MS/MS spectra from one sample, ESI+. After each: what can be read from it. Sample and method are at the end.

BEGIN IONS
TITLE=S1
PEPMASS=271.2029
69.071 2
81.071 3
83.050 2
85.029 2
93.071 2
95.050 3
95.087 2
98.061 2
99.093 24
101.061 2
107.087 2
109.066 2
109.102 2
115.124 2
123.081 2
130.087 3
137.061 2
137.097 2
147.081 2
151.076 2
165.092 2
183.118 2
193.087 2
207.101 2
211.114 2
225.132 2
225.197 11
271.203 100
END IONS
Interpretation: Likely formula C14H26N2O3 ([M+H]+, ion C14H27N2O3+). RT 270 s.
Fragment ions: m/z 69.071 C5H9+; m/z 81.071 C6H9+; m/z 83.050 C5H7O+; m/z 85.029 C4H5O2+; m/z 93.071 C7H9+; m/z 95.050 C6H7O+; m/z 95.087 C7H11+; m/z 98.061 C5H8NO+; m/z 99.093 C5H11N2+; m/z 101.061 C5H9O2+; m/z 107.087 C8H11+; m/z 109.066 C7H9O+; m/z 109.102 C8H13+; m/z 115.124 C6H15N2+; m/z 130.087 C6H12NO2+; m/z 137.061 C8H9O2+; m/z 137.097 C9H13O+; m/z 147.081 C10H11O+; m/z 225.197 C13H25N2O+ (loss of CH2O2); m/z 271.203 C14H27N2O3+ precursor

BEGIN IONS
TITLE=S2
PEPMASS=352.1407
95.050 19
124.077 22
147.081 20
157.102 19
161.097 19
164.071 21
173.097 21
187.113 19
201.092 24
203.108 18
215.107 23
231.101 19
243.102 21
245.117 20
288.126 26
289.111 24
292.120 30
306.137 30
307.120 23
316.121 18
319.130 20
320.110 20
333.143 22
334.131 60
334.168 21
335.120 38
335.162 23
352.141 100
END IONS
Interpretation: Ion formula probably C17H22NO7+. RT 265 s.
Fragment ions: m/z 95.050 C6H7O+; m/z 124.077 C7H10NO+; m/z 147.081 C10H11O+; m/z 157.102 C12H13+; m/z 161.097 C11H13O+; m/z 164.071 C9H10NO2+; m/z 173.097 C12H13O+; m/z 187.113 C13H15O+; m/z 201.092 C13H13O2+; m/z 203.108 C13H15O2+; m/z 243.102 C15H15O3+; m/z 288.126 C16H18NO4+ (loss of CH2O2 + H2O); m/z 292.120 C15H18NO5+ (loss of C2H4O2); m/z 306.137 C16H20NO5+ (loss of CH2O2); m/z 307.120 C16H19O6+ (loss of CH3NO); m/z 316.121 C17H18NO5+ (loss of 2 H2O); m/z 334.131 C17H20NO6+ (loss of H2O); m/z 352.141 C17H22NO7+ precursor

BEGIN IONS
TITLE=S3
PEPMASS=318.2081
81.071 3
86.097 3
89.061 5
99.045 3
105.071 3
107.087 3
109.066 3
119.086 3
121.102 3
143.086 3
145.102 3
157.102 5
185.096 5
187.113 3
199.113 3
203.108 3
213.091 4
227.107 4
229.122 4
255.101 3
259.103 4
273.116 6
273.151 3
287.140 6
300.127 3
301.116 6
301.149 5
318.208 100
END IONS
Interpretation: Ion formula probably C19H28NO3+. RT 279 s.
Fragment ions: m/z 81.071 C6H9+; m/z 99.045 C5H7O2+; m/z 105.071 C8H9+; m/z 107.087 C8H11+; m/z 109.066 C7H9O+; m/z 119.086 C9H11+; m/z 143.086 C11H11+; m/z 145.102 C11H13+; m/z 157.102 C12H13+; m/z 187.113 C13H15O+; m/z 199.113 C14H15O+; m/z 203.108 C13H15O2+; m/z 273.151 C17H21O3+ (loss of C2H7N); m/z 318.208 C19H28NO3+ precursor

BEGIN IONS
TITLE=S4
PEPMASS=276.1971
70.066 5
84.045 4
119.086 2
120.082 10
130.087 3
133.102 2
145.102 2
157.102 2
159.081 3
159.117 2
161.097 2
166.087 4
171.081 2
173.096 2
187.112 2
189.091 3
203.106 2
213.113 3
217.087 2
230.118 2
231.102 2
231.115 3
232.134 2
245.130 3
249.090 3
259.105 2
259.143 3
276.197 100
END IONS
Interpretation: [M+H]+ of C17H25NO2; probably CCCCCC=CCNC(Cc1ccccc1)C(=O)O or a near isomer. RT 272 s.
Candidates for C17H25NO2 [M+H]+, with the chance of each: CCCCCC=CCNC(Cc1ccccc1)C(=O)O: 0.41; none of these: 0.59
Fragment ions: m/z 70.066 C4H8N+; m/z 84.045 C4H6NO+; m/z 119.086 C9H11+; m/z 120.082 C8H10N+; m/z 130.087 C6H12NO2+; m/z 145.102 C11H13+; m/z 157.102 C12H13+; m/z 159.081 C11H11O+; m/z 159.117 C12H15+; m/z 161.097 C11H13O+; m/z 166.087 C9H12NO2+; m/z 232.134 C14H18NO2+ (loss of C3H8); m/z 276.197 C17H26NO2+ precursor

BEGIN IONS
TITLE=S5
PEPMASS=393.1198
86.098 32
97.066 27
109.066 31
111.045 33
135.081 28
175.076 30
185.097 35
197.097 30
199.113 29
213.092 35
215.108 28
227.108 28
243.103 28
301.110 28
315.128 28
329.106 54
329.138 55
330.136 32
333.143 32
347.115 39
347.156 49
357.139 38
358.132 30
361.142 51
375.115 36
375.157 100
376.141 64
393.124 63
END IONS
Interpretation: Precursor loses CH2O2 to 347.115. By mass alone: 111.045 C6H7O2+, 109.066 C7H9O+, 97.066 C6H9O+, 86.098 C5H12N+. RT 255 s.

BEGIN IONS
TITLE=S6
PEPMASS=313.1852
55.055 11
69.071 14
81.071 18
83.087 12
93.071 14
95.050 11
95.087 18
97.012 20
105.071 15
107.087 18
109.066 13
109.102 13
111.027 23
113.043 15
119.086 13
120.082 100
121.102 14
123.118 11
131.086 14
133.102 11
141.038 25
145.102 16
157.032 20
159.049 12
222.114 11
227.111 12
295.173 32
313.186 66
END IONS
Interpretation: By mass alone: 123.118 C9H15+, 119.086 C9H11+, 109.102 C8H13+, 109.066 C7H9O+, 107.087 C8H11+, 105.071 C8H9+, 95.087 C7H11+, 95.050 C6H7O+, 93.071 C7H9+, 83.087 C6H11+, 81.071 C6H9+, 69.071 C5H9+. RT 278 s.

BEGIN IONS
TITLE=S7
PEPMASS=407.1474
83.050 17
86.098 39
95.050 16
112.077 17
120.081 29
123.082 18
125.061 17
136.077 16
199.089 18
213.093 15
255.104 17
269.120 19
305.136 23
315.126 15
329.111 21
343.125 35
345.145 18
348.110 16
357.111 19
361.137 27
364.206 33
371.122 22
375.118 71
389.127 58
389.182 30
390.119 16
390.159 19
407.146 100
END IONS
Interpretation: Ion formula probably C19H23N2O8+. Another ion of the same compound would help confirm this. RT 256 s.
Fragment ions: m/z 83.050 C5H7O+; m/z 86.098 C5H12N+; m/z 95.050 C6H7O+; m/z 112.077 C6H10NO+; m/z 120.081 C8H10N+; m/z 125.061 C7H9O2+; m/z 136.077 C8H10NO+; m/z 199.089 C12H11N2O+; m/z 213.093 C14H13O2+; m/z 255.104 C16H15O3+; m/z 269.120 C17H17O3+; m/z 315.126 C18H19O5+ (loss of CH4N2O3); m/z 348.110 C17H18NO7+ (loss of C2H5NO); m/z 357.111 C18H17N2O6+ (loss of CH6O2); m/z 390.119 C19H20NO8+ (loss of NH3); m/z 407.146 C19H23N2O8+ precursor

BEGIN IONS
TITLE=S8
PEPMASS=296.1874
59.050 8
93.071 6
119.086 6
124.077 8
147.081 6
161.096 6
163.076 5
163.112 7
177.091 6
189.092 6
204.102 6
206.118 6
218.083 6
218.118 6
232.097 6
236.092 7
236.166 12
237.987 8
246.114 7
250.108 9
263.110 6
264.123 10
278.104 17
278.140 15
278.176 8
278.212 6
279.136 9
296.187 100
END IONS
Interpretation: Ion formula probably C16H26NO4+. RT 250 s.

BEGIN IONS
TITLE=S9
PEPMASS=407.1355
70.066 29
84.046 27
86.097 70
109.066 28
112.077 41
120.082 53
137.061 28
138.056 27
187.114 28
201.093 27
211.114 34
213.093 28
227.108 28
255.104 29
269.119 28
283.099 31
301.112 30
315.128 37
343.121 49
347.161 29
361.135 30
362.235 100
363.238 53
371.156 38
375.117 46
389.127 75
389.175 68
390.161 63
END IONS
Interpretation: By mass alone: 138.056 C7H8NO2+, 137.061 C8H9O2+, 120.082 C8H10N+, 112.077 C6H10NO+, 109.066 C7H9O+, 86.097 C5H12N+. RT 265 s.

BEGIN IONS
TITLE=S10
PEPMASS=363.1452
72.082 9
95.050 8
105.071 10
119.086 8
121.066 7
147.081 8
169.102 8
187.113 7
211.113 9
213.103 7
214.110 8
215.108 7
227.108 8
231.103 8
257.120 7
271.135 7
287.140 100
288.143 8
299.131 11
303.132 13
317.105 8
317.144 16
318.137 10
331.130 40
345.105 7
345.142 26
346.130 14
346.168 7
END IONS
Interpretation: Likely formula C19H22O7 ([M+H]+, ion C19H23O7+). RT 262 s.

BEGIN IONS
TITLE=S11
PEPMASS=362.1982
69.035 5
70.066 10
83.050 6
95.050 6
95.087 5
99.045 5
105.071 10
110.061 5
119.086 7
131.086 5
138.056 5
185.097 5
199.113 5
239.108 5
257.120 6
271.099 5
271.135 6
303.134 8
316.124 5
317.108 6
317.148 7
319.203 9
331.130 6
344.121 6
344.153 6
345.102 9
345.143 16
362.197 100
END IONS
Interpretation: Ion formula C20H28NO5+; adduct and structure open. RT 252 s.
Fragment ions: m/z 69.035 C4H5O+; m/z 83.050 C5H7O+; m/z 95.050 C6H7O+; m/z 95.087 C7H11+; m/z 99.045 C5H7O2+; m/z 105.071 C8H9+; m/z 119.086 C9H11+; m/z 131.086 C10H11+; m/z 185.097 C13H13O+; m/z 199.113 C14H15O+; m/z 257.120 C19H15N+•; m/z 271.135 C17H19O3+ (loss of C3H9NO2); m/z 362.197 C20H28NO5+ precursor

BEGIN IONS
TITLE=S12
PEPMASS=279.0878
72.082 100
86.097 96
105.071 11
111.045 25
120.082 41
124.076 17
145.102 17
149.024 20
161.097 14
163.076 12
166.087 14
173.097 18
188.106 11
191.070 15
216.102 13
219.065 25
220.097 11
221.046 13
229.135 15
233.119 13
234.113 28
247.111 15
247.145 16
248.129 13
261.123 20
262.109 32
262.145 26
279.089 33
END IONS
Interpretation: By mass alone: 145.102 C11H13+, 124.076 C7H10NO+, 120.082 C8H10N+, 111.045 C6H7O2+, 105.071 C8H9+, 86.097 C5H12N+, 72.082 C4H10N+. RT 263 s.

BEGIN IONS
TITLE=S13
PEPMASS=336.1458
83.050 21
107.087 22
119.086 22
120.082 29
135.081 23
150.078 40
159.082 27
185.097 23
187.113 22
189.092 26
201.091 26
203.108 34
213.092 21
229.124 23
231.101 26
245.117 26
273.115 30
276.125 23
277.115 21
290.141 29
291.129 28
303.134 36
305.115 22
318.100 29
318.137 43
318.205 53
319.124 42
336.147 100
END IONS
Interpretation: Ion formula probably C17H22NO6+. Another ion of the same compound would help confirm this. RT 277 s.
Fragment ions: m/z 83.050 C5H7O+; m/z 107.087 C8H11+; m/z 119.086 C9H11+; m/z 120.082 C8H10N+; m/z 159.082 C11H11O+; m/z 185.097 C13H13O+; m/z 187.113 C13H15O+; m/z 189.092 C12H13O2+; m/z 203.108 C13H15O2+; m/z 213.092 C14H13O2+; m/z 229.124 C15H17O2+; m/z 273.115 C16H17O4+ (loss of CH5NO2); m/z 276.125 C15H18NO4+ (loss of C2H4O2); m/z 290.141 C16H20NO4+ (loss of CH2O2); m/z 318.137 C17H20NO5+ (loss of H2O); m/z 336.147 C17H22NO6+ precursor

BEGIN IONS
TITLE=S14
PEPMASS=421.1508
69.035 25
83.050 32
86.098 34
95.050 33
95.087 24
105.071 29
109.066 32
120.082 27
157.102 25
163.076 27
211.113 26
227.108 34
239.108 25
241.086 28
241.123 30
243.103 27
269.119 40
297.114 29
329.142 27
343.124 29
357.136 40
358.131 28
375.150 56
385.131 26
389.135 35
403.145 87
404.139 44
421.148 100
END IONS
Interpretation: Precursor loses 2 H2O to 385.131, CH2O2 + H2O to 357.136, C6H12O6 to 241.086. By mass alone: 157.102 C12H13+, 120.082 C8H10N+, 109.066 C7H9O+, 105.071 C8H9+, 95.087 C7H11+, 95.050 C6H7O+, 86.098 C5H12N+, 83.050 C5H7O+, 69.035 C4H5O+. RT 277 s.

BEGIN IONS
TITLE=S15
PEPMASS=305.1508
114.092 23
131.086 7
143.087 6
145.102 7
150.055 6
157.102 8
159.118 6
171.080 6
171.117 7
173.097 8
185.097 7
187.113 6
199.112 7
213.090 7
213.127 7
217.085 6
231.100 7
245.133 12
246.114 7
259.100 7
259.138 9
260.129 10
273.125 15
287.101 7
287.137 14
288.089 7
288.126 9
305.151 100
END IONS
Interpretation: Ion formula probably C16H21N2O4+. RT 276 s.
Fragment ions: m/z 114.092 C6H12NO+; m/z 131.086 C10H11+; m/z 143.087 C11H11+; m/z 145.102 C11H13+; m/z 150.055 C8H8NO2+; m/z 157.102 C12H13+; m/z 159.118 C12H15+; m/z 171.117 C13H15+; m/z 173.097 C12H13O+; m/z 185.097 C13H13O+; m/z 187.113 C13H15O+; m/z 199.112 C14H15O+; m/z 246.114 C14H16NO3+ (loss of C2H5NO); m/z 260.129 C15H18NO3+ (loss of CH3NO); m/z 273.125 C15H17N2O3+ (loss of CH4O); m/z 288.126 C16H18NO4+ (loss of NH3); m/z 305.151 C16H21N2O4+ precursor

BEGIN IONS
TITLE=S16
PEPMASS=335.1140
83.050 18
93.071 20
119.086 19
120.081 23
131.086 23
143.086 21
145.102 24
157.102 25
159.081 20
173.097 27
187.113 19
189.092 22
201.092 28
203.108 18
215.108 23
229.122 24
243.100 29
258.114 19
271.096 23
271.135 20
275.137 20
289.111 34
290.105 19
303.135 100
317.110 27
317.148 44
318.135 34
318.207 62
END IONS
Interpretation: Precursor loses C6H8O6 to 159.081. By mass alone: 157.102 C12H13+, 145.102 C11H13+, 143.086 C11H11+, 131.086 C10H11+, 120.081 C8H10N+, 119.086 C9H11+, 93.071 C7H9+, 83.050 C5H7O+. RT 271 s.

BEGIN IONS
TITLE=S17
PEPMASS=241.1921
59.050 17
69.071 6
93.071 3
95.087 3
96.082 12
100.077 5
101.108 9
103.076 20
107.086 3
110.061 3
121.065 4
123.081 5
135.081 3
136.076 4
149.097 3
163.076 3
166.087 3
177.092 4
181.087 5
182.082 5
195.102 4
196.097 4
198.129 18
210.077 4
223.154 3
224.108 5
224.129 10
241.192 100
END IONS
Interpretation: Ion formula probably C13H25N2O2+. A better scan would help confirm this. RT 273 s.
Fragment ions: m/z 59.050 C3H7O+; m/z 69.071 C5H9+; m/z 93.071 C7H9+; m/z 95.087 C7H11+; m/z 96.082 C6H10N+; m/z 100.077 C5H10NO+; m/z 101.108 C5H13N2+; m/z 103.076 C5H11O2+; m/z 107.086 C8H11+; m/z 110.061 C6H8NO+; m/z 121.065 C8H9O+; m/z 149.097 C10H13O+ (loss of C3H12N2O); m/z 241.192 C13H25N2O2+ precursor

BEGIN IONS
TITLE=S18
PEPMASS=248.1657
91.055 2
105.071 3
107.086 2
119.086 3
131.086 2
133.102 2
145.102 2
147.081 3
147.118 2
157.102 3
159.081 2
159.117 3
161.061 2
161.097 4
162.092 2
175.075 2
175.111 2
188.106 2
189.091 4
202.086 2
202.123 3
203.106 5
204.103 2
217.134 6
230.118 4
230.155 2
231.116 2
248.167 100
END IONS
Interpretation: Ion formula C15H22NO2+; adduct and structure open. RT 273 s.
Fragment ions: m/z 91.055 C7H7+; m/z 105.071 C8H9+; m/z 107.086 C8H11+; m/z 119.086 C9H11+; m/z 131.086 C10H11+; m/z 145.102 C11H13+; m/z 147.081 C10H11O+; m/z 147.118 C11H15+; m/z 157.102 C12H13+ (loss of C3H9NO2); m/z 159.081 C11H11O+ (loss of C4H11NO); m/z 159.117 C12H15+ (loss of C3H7NO2); m/z 161.061 C10H9O2+ (loss of C5H13N); m/z 161.097 C11H13O+ (loss of C4H9NO); m/z 162.092 C10H12NO+ (loss of C5H10O); m/z 204.103 C12H14NO2+ (loss of C3H8); m/z 230.155 C15H20NO+ (loss of H2O); m/z 248.167 C15H22NO2+ precursor

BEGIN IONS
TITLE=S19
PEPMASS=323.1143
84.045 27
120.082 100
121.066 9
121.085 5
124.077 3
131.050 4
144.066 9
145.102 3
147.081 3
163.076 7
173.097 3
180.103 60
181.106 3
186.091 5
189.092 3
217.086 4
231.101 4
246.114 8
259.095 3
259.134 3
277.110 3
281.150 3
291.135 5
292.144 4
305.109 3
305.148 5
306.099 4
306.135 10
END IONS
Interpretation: By mass alone: 121.066 C8H9O+, 120.082 C8H10N+, 84.045 C4H6NO+. RT 280 s.

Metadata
Source given for the study: environmental samples
Preparation in this study: PPL solid-phase extraction of DOM; reversed-phase LC-MS/MS, mostly positive mode, on Orbitrap instruments (Q Exactive, Q Exactive HF, LTQ Orbitrap Elite, ID-X).
Study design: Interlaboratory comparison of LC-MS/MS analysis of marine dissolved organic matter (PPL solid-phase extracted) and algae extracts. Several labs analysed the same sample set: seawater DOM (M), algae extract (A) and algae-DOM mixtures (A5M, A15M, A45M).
Extract: PPL solid-phase extraction
Method: laboratory 12
Material: algae extract 45% in marine DOM
Project: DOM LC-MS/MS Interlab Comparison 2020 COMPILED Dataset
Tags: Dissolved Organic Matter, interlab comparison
